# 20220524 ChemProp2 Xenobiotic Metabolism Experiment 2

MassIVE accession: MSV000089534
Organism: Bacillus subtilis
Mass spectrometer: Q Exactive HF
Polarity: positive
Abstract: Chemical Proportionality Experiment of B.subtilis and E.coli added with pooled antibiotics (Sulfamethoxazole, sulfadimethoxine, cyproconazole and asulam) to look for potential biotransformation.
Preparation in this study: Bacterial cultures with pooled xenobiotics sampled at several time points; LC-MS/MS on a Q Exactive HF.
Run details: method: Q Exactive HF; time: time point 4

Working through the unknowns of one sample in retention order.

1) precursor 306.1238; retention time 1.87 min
219.091:10 = C15H11N2+ (loss of C3H5NO2)
224.823:8
260.118:7 = C17H14N3+ (loss of CH2O2)
283.076:15
288.113:100 = C18H14N3O+ (loss of H2O)
306.124:18 = precursor
-> Ion C18H16N3O2+, likely [M+H]+ of C18H15N3O2; structure open.

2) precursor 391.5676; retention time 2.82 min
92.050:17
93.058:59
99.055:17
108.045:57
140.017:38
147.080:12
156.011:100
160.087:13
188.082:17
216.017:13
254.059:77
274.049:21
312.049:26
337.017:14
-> Low-mass fragments fit 160.087 C9H10N3+, 108.045 C6H6NO+, 99.055 C4H7N2O+, 92.050 C6H6N+.

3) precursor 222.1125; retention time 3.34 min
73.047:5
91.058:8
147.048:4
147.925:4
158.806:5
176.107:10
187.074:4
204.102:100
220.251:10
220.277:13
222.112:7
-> Neutral losses: H2O to 204.102. Ranked ion formulas (unconfirmed): C12H16NO3+ (score 0.92, explains 30%). Top candidate: [M+H]+ of C12H15NO3. Assuming C12H16NO3+: main product ions: 204.102 C12H14NO2+, 176.107 C11H14NO+.

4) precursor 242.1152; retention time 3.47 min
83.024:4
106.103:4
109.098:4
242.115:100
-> Ion formula C13H17NNaO2+; adduct and structure open. This ion alone may not settle the call.

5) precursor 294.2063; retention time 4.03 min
57.071:13 = C4H9+
70.041:45
84.081:11 = C5H10N+
96.081:14 = C6H10N+ (loss of C11H18O3)
109.065:26 = C7H9O+ (loss of C10H19NO2)
126.091:20 = C7H12NO+ (loss of C10H16O2)
152.071:70 = C8H10NO2+ (loss of C9H18O)
168.101:34 = C9H14NO2+ (loss of C8H14O)
169.122:22 = C10H17O2+ (loss of C7H11NO)
222.047:20
223.133:15 = C13H19O3+ (loss of C4H9N)
247.168:24
276.196:100 = C17H26NO2+ (loss of H2O)
294.206:98 = precursor
-> Ion C17H28NO3+, likely [M+H]+ of C17H27NO3; structure open.

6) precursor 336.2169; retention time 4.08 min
72.060:4
74.097:5 = C4H12N+
120.081:100 = C8H10N+
120.852:4
166.086:78 = C9H12NO2+ (loss of C10H18O2)
220.025:29
303.319:6
-> Ion C19H30NO4+, likely [M+H]+ of C19H29NO4; structure open. Class: Carboxylic acids and derivatives.

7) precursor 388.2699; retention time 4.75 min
60.967:5
87.045:7 = C4H7O2+
91.054:8 = C7H7+
121.065:10 = C8H9O+
133.101:100 = C10H13+
223.985:20
271.975:7
338.876:7
-> Ion formula probably C20H38NO6+.
Candidates for C20H34O6 [M+NH4]+, with the chance of each: CC(C)c1ccc(COCCOCCOCCOCCOCCO)cc1 (in silico), p=0.13; other, p=0.87

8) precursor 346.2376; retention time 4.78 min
83.086:4 = C6H11+
120.081:100 = C8H10N+
166.086:41 = C9H12NO2+ (loss of C12H20O)
220.748:11
-> Ion C21H32NO3+, likely [M+H]+ of C21H31NO3; structure open. Class: Carboxylic acids and derivatives.

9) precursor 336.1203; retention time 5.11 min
54.050:4
57.999:3
62.982:8
83.009:4
121.051:4
136.076:29 = C8H10NO+
165.054:19 = C9H9O3+ (loss of C9H10NNaO)
182.081:14 = C9H12NO3+ (loss of C9H7NaO)
224.819:11
336.119:100 = precursor
-> [M+Na]+ of C18H19NO4, probably Coumarin 314, CCOC(=O)c1cc2cc3c4c(c2oc1=O)CCCN4CCC3. This ion alone may not settle the call.

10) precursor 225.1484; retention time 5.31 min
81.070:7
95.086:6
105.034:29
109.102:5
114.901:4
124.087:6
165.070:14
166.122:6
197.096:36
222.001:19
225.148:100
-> Ion formula C13H21O3+; adduct and structure open. A better scan would help confirm this.

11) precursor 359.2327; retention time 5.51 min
57.070:5 = C4H9+
77.028:6
146.060:25 = C9H8NO+
159.091:34 = C10H11N2+
188.071:100 = C11H10NO2+ (loss of C10H21NO)
205.096:15
224.156:13 = C17H20+•
232.929:6
-> [M+H]+ of C21H30N2O3; best candidate, uncertain: C10:0 N-Acyl Tryptophan, CCCCCCCCCC(=O)NC(Cc1c[nH]c2ccccc12)C(=O)O.
Candidates for C21H30N2O3 [M+H]+, with the chance of each: C10:0 N-Acyl Tryptophan, CCCCCCCCCC(=O)NC(Cc1c[nH]c2ccccc12)C(=O)O, p=0.57; other, p=0.43

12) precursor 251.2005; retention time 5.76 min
57.070:10 = C4H9+ (loss of C12H18O2)
81.070:14 = C6H9+ (loss of C10H18O2)
83.086:9 = C6H11+ (loss of C10H16O2)
95.086:28 = C7H11+ (loss of C9H16O2)
107.085:9 = C8H11+ (loss of C8H16O2)
109.102:26 = C8H13+ (loss of C8H14O2)
121.101:17 = C9H13+ (loss of C7H14O2)
123.117:9 = C9H15+ (loss of C7H12O2)
135.116:13 = C10H15+ (loss of C6H12O2)
137.132:12 = C10H17+ (loss of C6H10O2)
191.179:100 = C14H23+ (loss of C2H4O2)
224.850:10
233.189:15 = C16H25O+ (loss of H2O)
251.200:20 = precursor
-> [M+H]+ of C16H26O2, probably Sclareolide, CC1(C)CCCC2(C)C1CCC1(C)OC(=O)CC12.
Candidates for C16H26O2 [M+H]+, with the chance of each: Sclareolide, CC1(C)CCCC2(C)C1CCC1(C)OC(=O)CC12, p=0.77; other, p=0.23

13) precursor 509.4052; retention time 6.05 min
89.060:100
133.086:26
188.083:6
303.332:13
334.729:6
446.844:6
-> Ion formula probably C27H57O8+. This ion alone may not settle the call.

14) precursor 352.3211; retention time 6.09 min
55.055:19 = C4H7+
57.071:21 = C4H9+
67.055:68 = C5H7+
69.071:42 = C5H9+
71.086:17 = C5H11+
81.070:98 = C6H9+
83.086:40 = C6H11+
93.070:17 = C7H9+
95.086:100 = C7H11+
97.102:25 = C7H13+
109.101:46 = C8H13+
121.101:19 = C9H13+
123.117:25 = C9H15+
335.294:37
-> Ion formula C22H42NO2+; adduct and structure open.

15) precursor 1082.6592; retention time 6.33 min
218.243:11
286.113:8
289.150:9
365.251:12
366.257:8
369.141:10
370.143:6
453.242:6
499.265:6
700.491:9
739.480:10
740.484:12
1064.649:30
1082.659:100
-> Neutral losses: H2O to 1064.649.
